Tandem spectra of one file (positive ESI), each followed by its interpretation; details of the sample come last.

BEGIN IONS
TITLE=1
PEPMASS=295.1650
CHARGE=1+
86.0966 100 C5H12N+
87.0998 6
107.0491 4 C7H7O+
134.0813 4 C5H12NO3+
136.0758 14 C8H10NO+
162.0916 4 C10H12NO+
295.1649 70 C15H23N2O4+ precursor
END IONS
[M+H]+ of C15H22N2O4; a weak lead is Ile-Tyr, CCC(C)C(N)C(=O)NC(Cc1ccc(O)cc1)C(=O)O or something close to it. Estimated probability 0.53. RT 42 s.
Possible structures for C15H22N2O4 [M+H]+ (probability): 0.15 H-Leu-Tyr-OH, CC(C)CC(N)C(=O)NC(Cc1ccc(O)cc1)C(=O)O; 0.05 Ile-Tyr, CCC(C)C(N)C(=O)NC(Cc1ccc(O)cc1)C(=O)O; 0.80 not listed

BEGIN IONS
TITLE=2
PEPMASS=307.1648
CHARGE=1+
84.0809 3 C5H10N+
128.1070 1 C7H14NO+
216.1022 2 C13H14NO2+ (loss of C3H9NO2)
261.1596 27 C15H21N2O2+ (loss of CH2O2)
262.1629 5
307.1648 100 C16H23N2O4+ precursor
END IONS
Best ion formula, uncertain: C16H23N2O4+. A better scan would help confirm this. Estimated probability 0.59. RT 43 s.

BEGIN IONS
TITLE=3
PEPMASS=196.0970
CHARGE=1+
91.0543 7 C7H7+
119.0492 19 C8H7O+ (loss of C2H7NO2)
122.0601 6 C7H8NO+ (loss of C3H6O2)
123.0441 5 C7H7O2+ (loss of C3H7NO)
136.0758 100 C8H10NO+ (loss of C2H4O2)
137.0598 49 C8H9O2+ (loss of C2H5NO)
137.0786 11
138.0632 5
139.0628 5
140.0707 29 C7H10NO2+ (loss of C3H4O)
147.0441 13 C9H7O2+ (loss of CH7NO)
150.0551 45 C8H8NO2+ (loss of C2H6O)
151.0585 5
178.0499 60
179.0535 8
179.0703 28 C10H11O3+ (loss of NH3)
END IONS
Likely Tyrosine methyl ester, COC(=O)C(N)Cc1ccc(O)cc1 or a close isomer (C10H13NO3, [M+H]+). Estimated probability 0.76. RT 44 s.
Possible structures for C10H13NO3 [M+H]+ (probability): 0.49 Tyrosine methyl ester, COC(=O)C(N)Cc1ccc(O)cc1; 0.51 not listed

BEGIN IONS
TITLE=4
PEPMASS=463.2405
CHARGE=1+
84.0446 29 C4H6NO+
86.0966 48 C5H12N+
102.0561 12
126.0551 100 C6H8NO2+
129.1038 6
137.0618 7
138.0552 12 C7H8NO2+
140.0683 16 C5H8N4O+•
147.0765 99 C5H11N2O3+
148.0818 7
168.0678 7
181.0885 7
183.1129 42 C9H15N2O2+
204.0867 25 C8H14NO5+
215.1393 25 C10H19N2O3+
243.1340 45 C11H19N2O4+
260.1604 60 C11H22N3O4+
261.1678 8
END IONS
Best ion formula, uncertain: C19H35N4O9+. Estimated probability 0.59. RT 44 s.

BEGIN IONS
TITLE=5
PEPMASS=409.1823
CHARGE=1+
86.0965 50 C5H12N+
97.0296 19
114.0915 100 C6H12NO+
116.0720 21
132.1021 38 C6H14NO2+
136.0773 23
140.0721 19
169.1362 19
197.1315 18 C15H17+
198.0761 36 C9H12NO4+
213.1235 30 C10H17N2O3+
214.0740 26 C12H10N2O2+•
289.1398 33 C12H21N2O6+
298.1572 27
309.1445 30 C15H21N2O5+
311.1648 63
355.1504 60 C16H23N2O7+ (loss of 3 H2O)
373.1651 44
END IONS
Best ion formula, uncertain: C16H29N2O10+. A better scan would help confirm this. Estimated probability 0.65. RT 45 s.
Possible structures for C16H28N2O10 [M+H]+ (probability): 0.25 N-(1-deoxyfructos-1-yl)-isoleucyl-aspartate, CCC(C)C(NCC1(O)OCC(O)C(O)C1O)C(=O)NC(CC(=O)O)C(=O)O; 0.75 not listed

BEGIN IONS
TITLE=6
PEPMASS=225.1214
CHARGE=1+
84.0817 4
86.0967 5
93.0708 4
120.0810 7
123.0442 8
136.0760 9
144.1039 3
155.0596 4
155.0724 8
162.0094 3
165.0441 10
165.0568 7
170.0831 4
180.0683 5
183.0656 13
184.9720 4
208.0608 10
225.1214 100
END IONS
Ion formula C9H18N2NaO3+; adduct and structure open. Another ion of the same compound would help confirm this. RT 45 s.

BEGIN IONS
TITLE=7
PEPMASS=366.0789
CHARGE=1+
84.0447 2 C4H6NO+
86.0974 4 C5H12N+
136.0758 2 C8H10NO+
144.0658 6 C6H10NO3+
150.0916 2 C9H12NO+
161.0923 4
164.1072 2 C10H14NO+
185.0423 11 C6H10NaO5+
188.0711 2 C11H10NO2+
203.0527 9 C6H12NaO6+
204.0270 16 C8H7NNaO4+
252.0733 2
281.1494 8
282.1525 3
311.1598 5
312.1625 2
329.1712 4
366.0790 100 C14H17NNaO9+ precursor
END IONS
C14H17NNaO9+; most likely C14H17NO9 as [M+Na]+. No structure assigned. A better scan would help confirm this. Estimated probability 0.90. RT 45 s.

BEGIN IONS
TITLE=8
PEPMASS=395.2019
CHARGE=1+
86.0966 23 C5H12N+
110.0602 7 C6H8NO+
120.0670 7
132.1037 9
136.0399 7 C7H6NO2+
136.0758 10 C8H10NO+
144.0658 8 C6H10NO3+
164.1071 16 C10H14NO+
196.1360 8
215.1428 9 C15H19O+
230.1427 14 C14H18N2O+•
233.1500 15 C10H21N2O4+
311.1596 100 C15H23N2O5+ (loss of CH8O4)
312.1628 21
341.1714 17 C16H25N2O6+ (loss of 3 H2O)
359.1815 43 C16H27N2O7+ (loss of 2 H2O)
360.1858 10
377.1931 8 C16H29N2O8+ (loss of H2O)
END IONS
C16H31N2O9+; most likely C16H30N2O9 as [M+H]+. No structure assigned. A better scan would help confirm this. Estimated probability 0.77. RT 46 s.

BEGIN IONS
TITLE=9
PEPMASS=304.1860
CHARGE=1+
86.0965 11 C5H12N+
101.0710 14 C4H9N2O+
104.0707 6 C4H10NO2+
128.1070 7 C7H14NO+
129.1024 14 C6H13N2O+
130.0655 4 C9H8N+
159.0920 14 C10H11N2+
159.1151 4
173.1286 100 C8H17N2O2+
174.1320 10
201.1234 24 C9H17N2O3+
289.1183 7
END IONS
C13H26N3O5+; most likely C13H25N3O5 as [M+H]+. No structure assigned. Estimated probability 0.81. RT 46 s.

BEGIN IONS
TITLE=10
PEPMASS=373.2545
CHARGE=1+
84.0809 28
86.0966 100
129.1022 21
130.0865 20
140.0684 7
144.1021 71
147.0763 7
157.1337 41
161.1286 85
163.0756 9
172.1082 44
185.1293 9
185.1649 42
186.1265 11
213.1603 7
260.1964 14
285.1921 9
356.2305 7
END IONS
Fragments with one fitting formula: 157.1337 C8H17N2O+, 147.0763 C5H11N2O3+, 130.0865 C6H12NO2+, 86.0966 C5H12N+, 84.0809 C5H10N+. Tentative formulas, best first: C16H33N6O4+ (score 0.22, explains 94%). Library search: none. RT 47 s.

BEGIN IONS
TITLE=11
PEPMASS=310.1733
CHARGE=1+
91.0551 2 C7H7+
102.0557 2 C4H8NO2+
115.0767 3
119.0504 3
136.0759 51 C8H10NO+
137.0809 3
148.0622 3
193.0972 7 C10H13N2O2+
225.1246 3 C11H17N2O3+ (loss of C2H8NNaO)
282.1423 5 C11H21N3NaO4+ (loss of C2H4)
288.9318 3
310.1732 100 C13H25N3NaO4+ precursor
END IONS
C13H25N3NaO4+; most likely C13H25N3O4 as [M+Na]+. No structure assigned. Another ion of the same compound would help confirm this. Estimated probability 0.80. RT 47 s.

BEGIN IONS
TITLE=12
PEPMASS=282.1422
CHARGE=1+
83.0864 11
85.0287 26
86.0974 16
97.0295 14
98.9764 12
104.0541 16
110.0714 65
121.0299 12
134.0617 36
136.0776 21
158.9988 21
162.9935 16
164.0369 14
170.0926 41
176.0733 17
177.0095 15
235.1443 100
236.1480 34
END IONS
Fragments with one fitting formula: 85.0287 C4H5O2+, 83.0864 C6H11+. Formula: undetermined. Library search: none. RT 47 s.

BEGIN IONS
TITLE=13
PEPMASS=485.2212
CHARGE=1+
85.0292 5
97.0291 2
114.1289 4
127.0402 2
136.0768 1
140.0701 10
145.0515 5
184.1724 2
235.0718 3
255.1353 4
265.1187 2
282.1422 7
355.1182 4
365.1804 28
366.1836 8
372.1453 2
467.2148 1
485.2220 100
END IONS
Mass differences fit C8H13NO5 to 282.1422. Fragments with one fitting formula: 97.0291 C5H5O2+, 85.0292 C4H5O2+. Formula: undetermined. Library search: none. RT 48 s.

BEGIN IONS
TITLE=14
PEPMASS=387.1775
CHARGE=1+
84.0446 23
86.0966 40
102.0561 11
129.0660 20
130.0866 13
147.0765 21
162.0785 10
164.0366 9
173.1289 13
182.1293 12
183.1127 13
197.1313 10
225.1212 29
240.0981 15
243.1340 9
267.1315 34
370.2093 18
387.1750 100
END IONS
Fragments with one fitting formula: 147.0765 C5H11N2O3+, 130.0866 C6H12NO2+, 86.0966 C5H12N+, 84.0446 C4H6NO+. Tentative formulas, best first: C18H23N6O4+ (score 0.11, explains 79%). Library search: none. RT 48 s.

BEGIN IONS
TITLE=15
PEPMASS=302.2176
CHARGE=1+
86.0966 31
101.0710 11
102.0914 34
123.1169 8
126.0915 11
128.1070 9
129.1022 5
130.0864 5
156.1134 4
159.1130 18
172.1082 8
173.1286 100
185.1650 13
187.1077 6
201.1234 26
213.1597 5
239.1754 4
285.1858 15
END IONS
Fragments with one fitting formula: 101.0710 C4H9N2O+, 86.0966 C5H12N+. Formula: undetermined. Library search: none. RT 50 s.

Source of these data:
Source: Zea mays
Acquired on: Q-Exactive
Preparation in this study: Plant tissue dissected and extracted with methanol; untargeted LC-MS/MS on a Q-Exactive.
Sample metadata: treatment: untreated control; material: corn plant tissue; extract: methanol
Data set: Corn-Bacillus Interaction V
Accession: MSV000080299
